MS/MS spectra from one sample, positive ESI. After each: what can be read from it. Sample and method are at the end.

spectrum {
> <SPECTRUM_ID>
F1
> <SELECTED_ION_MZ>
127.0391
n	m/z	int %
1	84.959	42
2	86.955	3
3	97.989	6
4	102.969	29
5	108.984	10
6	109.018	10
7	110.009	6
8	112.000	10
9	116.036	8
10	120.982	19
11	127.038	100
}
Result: Reads as inorganic or metal-containing ion. Retention time: 27 s.

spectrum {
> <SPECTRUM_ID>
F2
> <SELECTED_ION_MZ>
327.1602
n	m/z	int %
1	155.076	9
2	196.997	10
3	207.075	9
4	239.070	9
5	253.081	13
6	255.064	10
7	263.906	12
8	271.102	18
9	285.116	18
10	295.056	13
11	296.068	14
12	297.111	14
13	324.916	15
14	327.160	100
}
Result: Tentative composition C20H23O4+. Retention time: 75 s.

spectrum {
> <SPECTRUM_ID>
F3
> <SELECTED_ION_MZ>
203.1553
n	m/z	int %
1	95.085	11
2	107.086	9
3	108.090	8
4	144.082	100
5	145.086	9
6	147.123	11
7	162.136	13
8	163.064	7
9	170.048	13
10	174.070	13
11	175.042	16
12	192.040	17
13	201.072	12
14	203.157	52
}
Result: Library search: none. Tentative formulas, best first: C13H19N2+ (score 0.25, explains 29%). Neutral losses: C3H9N to 144.082. Low-mass fragments fit 107.086 C8H11+. Retention time: 96 s.

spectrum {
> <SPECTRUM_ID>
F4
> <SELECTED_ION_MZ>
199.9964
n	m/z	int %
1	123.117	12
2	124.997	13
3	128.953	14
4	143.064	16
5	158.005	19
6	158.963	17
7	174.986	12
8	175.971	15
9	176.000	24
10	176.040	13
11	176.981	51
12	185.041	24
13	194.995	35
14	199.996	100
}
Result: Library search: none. No confident formula. Retention time: 113 s.

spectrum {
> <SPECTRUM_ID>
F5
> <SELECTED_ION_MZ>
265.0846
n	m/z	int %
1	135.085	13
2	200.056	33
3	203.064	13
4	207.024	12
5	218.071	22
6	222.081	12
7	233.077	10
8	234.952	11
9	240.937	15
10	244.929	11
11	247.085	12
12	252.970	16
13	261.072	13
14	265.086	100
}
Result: Tentative composition C15H14NaO3+. Another ion of the same compound would help confirm this. Much of the strong signal is not assigned to this ion. Retention time: 128 s.

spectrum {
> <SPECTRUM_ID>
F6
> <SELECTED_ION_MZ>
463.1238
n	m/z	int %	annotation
1	145.029	11	C9H5O2+
2	177.054	100	C10H9O3+
3	233.078	7
4	313.070	21	C17H13O6+ (loss of C5H10O5)
5	314.075	13
6	322.101	8
7	328.061	10
8	339.107	21	C16H19O8+ (loss of C6H4O3)
9	343.078	21	C18H15O7+ (loss of C4H8O4)
10	344.082	9
11	418.064	9
12	427.107	21
13	445.111	15	C22H21O10+ (loss of H2O)
14	463.127	81	C22H23O11+ precursor
}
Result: Tentative composition C22H23O11+. Retention time: 152 s.

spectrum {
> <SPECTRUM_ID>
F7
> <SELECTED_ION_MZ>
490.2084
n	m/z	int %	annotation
1	145.029	25	C9H5O2+
2	167.071	10	C9H11O3+
3	177.055	65	C10H9O3+
4	257.072	11
5	259.096	42	C15H15O4+
6	265.083	37	C17H13O3+
7	328.155	100	C19H22NO4+ (loss of C6H10O5)
8	329.157	22
9	384.116	11
10	428.845	20
11	446.852	14
12	464.871	12
13	476.050	10
14	490.205	85	C25H32NO9+ precursor
}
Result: Likely formula C25H31NO9 ([M+H]+, ion C25H32NO9+). A better scan would help confirm this. Retention time: 163 s.

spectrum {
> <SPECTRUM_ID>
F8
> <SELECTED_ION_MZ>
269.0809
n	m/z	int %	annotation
1	88.067	8
2	95.046	8
3	105.034	100	C7H5O+ (loss of C9H8O3)
4	197.013	15
5	198.958	8
6	208.071	8
7	215.025	12
8	229.084	13
9	238.084	9
10	245.013	9
11	250.086	8
12	251.023	8
13	251.196	8
14	267.018	15
}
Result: Tentative composition C16H13O4+. Retention time: 194 s.

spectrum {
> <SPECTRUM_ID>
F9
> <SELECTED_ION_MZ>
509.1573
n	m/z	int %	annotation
1	226.055	8
2	229.088	7
3	251.068	55
4	252.072	14
5	265.049	10	C16H9O4+
6	265.086	30	C17H13O3+
7	269.074	26	C18H14K+
8	281.079	100
9	282.087	9
10	299.089	32
11	404.833	11
12	440.331	9
13	489.081	9
14	499.364	9
}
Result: Tentative composition C26H30KO8+. Another ion of the same compound would help confirm this. Retention time: 269 s.

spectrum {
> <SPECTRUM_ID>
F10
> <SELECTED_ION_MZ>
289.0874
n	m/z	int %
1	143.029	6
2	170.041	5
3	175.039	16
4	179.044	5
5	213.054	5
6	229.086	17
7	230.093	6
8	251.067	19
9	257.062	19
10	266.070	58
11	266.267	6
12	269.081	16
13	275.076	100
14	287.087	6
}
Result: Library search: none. No confident formula. Neutral losses: HF to 269.081, CH4O to 257.062. Retention time: 328 s.

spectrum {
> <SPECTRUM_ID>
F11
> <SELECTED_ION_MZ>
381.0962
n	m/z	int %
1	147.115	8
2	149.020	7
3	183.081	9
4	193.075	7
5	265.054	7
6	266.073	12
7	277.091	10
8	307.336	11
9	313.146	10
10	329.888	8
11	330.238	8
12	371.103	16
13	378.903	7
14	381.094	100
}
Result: Tentative composition C19H18NaO7+. A better scan would help confirm this. Retention time: 337 s.

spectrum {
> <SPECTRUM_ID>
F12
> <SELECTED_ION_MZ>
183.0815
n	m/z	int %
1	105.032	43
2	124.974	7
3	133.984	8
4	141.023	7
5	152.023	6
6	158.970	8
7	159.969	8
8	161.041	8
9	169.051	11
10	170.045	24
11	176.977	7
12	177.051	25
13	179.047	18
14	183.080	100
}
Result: Composition C13H11O+; not identified further. A better scan would help confirm this. Retention time: 339 s.

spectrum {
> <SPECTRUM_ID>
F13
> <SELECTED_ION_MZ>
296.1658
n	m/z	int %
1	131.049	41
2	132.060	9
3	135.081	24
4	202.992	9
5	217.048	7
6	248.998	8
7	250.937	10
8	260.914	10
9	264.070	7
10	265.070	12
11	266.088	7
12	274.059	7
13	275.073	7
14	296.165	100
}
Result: Tentative composition C19H22NO2+. Retention time: 344 s.

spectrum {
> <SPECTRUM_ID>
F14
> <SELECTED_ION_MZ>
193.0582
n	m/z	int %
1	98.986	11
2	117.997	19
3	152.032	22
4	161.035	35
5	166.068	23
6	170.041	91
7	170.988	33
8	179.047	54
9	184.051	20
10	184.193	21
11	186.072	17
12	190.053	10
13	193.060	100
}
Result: Reads as calcium adduct ion (CaC6H17O2S+). Retention time: 427 s.

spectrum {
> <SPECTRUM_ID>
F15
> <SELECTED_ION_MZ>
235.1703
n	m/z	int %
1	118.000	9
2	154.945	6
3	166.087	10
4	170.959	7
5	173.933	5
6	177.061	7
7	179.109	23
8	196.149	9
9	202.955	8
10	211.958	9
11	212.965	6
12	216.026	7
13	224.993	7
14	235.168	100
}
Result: Tentative composition C15H23O2+. A better scan would help confirm this. Retention time: 429 s.

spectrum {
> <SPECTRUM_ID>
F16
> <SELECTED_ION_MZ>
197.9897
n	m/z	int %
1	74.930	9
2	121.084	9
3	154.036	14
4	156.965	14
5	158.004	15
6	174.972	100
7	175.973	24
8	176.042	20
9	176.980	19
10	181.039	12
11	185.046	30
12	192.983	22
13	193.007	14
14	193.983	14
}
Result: Reads as inorganic or metal-containing ion. A better scan would help confirm this. Retention time: 438 s.

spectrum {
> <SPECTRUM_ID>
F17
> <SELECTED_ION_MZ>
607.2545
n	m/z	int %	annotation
1	213.057	4
2	388.844	4
3	405.070	3
4	418.154	3	C27H20N3O2+ (loss of C8H15NO4)
5	433.197	5
6	447.212	8
7	474.205	4
8	519.237	13	C32H31N4O3+ (loss of C3H4O3)
9	521.266	3
10	547.239	11
11	547.291	4
12	563.519	4
13	579.256	12	C34H35N4O5+ (loss of CO)
14	607.253	100	C35H35N4O6+ precursor
}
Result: Tentative composition C35H35N4O6+. Retention time: 537 s.

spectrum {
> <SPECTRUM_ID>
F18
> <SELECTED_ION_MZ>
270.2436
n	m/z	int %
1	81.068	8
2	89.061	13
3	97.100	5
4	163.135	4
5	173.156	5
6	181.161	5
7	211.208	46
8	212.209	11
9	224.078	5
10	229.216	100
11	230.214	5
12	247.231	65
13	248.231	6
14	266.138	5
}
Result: Tentative composition C16H32NO2+. A better scan would help confirm this. Retention time: 540 s.

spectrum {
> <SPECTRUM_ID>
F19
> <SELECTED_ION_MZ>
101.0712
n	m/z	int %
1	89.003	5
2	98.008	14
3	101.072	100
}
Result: Tentative composition C4H9N2O+. A better scan would help confirm this. Retention time: 712 s.

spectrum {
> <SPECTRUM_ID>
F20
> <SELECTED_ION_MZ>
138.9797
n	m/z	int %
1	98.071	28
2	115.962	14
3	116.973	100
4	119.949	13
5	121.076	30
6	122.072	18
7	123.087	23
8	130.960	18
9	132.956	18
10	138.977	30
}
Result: Reads as inorganic or metal-containing ion. A better scan would help confirm this. Retention time: 768 s.

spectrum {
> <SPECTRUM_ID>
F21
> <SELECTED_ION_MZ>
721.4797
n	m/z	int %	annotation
1	81.068	8
2	121.105	10
3	135.115	8
4	148.998	40
5	261.220	9	C18H29O+
6	335.260	17	C21H35O3+
7	575.507	59	C37H67O4+ (loss of C4H3O4P)
8	576.511	17
9	595.471	100
10	596.436	9
11	596.477	33
12	597.481	36
13	599.503	10	C39H67O4+ (loss of C2H3O4P)
14	721.485	26	C41H70O8P+ precursor
}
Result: Likely formula C41H69O8P ([M+H]+, ion C41H70O8P+). Likely class: Glycerophospholipids. Retention time: 772 s.
Chance of each structure for C41H69O8P [M+H]+: CCC=CCC=CCC=CCCCCCCCC(=O)OCC(COP(=O)(O)OCC)OC(=O)CCCCCCCC=CCC=CCC=CCC 0.20; CCC=CCC=CCC=CCCCCCCCCCC(=O)OC(COC(=O)CCCCCC=CCC=CCC=CCC)COP(=O)(O)OCC 0.12; CCC=CCC=CCC=CCC=CCC=CCCCCCC(=O)OC(COC(=O)CCCCCCCC=CCCCC)COP(=O)(O)OCC 0.08; CCC=CCC=CCC=CCC=CCCCCCCC(=O)OC(COC(=O)CCCCCCCC=CCC=CCCC)COP(=O)(O)OCC 0.08; CCC=CCC=CCC=CCC=CCCCCC(=O)OC(COC(=O)CCCCCCCC=CCC=CCCCCC)COP(=O)(O)OCC 0.08; not listed 0.44

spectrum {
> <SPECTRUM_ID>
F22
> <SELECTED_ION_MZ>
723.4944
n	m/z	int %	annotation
1	107.089	4
2	148.999	39
3	461.268	4	C23H42O7P+
4	575.514	8
5	576.449	4
6	576.501	14
7	595.470	13
8	596.485	4
9	597.492	22
10	598.497	8
11	599.491	6
12	601.515	10	C37H70NaO4+ (loss of C2H3O4P)
13	721.477	9
14	723.495	100	C39H73NaO8P+ precursor
}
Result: [M+Na]+ of C39H73O8P; a weak lead is 1-palmitoyl-2-linoleoyl-glycero-3-phosphoethanol, CCCCCC=CCC=CCCCCCCCC(=O)OC(COC(=O)CCCCCCCCCCCCCCC)COP(=O)(O)OCC or something close to it. Retention time: 833 s.
Chance of each structure for C39H73O8P [M+Na]+: 1-palmitoyl-2-linoleoyl-glycero-3-phosphoethanol, CCCCCC=CCC=CCCCCCCCC(=O)OC(COC(=O)CCCCCCCCCCCCCCC)COP(=O)(O)OCC 0.39; not listed 0.61

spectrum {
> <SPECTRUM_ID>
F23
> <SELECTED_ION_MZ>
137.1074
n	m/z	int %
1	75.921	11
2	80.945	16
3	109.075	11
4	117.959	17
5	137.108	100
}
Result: Tentative composition C8H13N2+. Retention time: 846 s.

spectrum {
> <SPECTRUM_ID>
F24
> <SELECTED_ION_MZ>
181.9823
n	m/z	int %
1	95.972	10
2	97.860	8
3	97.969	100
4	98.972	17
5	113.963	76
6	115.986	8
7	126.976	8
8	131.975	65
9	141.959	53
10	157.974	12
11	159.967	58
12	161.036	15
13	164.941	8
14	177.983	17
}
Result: Reads as inorganic or metal-containing ion. Retention time: 898 s.

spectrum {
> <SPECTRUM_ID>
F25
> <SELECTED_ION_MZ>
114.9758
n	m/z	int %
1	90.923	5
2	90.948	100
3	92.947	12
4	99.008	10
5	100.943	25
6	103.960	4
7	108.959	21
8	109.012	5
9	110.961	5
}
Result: Reads as inorganic or metal-containing ion. Retention time: 902 s.

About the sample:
Source: Citrus sinensis
Acquired on: maXis 4G
Preparation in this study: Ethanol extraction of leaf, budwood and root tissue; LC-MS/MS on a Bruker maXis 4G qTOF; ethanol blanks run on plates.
Run details: health: Sick; disease rating: 4; material: Budwood; setting: orchard grove; genotype: rootstock Sour Orange; extract: ethanol; strain: Parson Brown scion
Study: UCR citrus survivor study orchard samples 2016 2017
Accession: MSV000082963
